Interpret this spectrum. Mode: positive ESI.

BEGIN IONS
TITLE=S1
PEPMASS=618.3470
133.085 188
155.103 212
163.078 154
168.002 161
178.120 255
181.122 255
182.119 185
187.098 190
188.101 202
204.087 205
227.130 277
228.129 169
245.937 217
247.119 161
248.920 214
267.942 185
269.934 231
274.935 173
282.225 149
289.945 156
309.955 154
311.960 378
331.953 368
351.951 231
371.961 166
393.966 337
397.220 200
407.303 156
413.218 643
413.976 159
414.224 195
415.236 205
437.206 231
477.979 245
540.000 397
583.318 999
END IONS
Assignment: Ion formula probably C30H52NO12+. This ion alone may not settle the call. Eluted at 5.2 min.

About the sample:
Species: Homo sapiens
Instrument: maXis
Preparation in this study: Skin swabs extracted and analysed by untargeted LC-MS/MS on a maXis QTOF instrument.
Clinical group: healthy
Material: skin swab
Study: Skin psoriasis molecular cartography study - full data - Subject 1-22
Keywords: Skin, Psoriasis
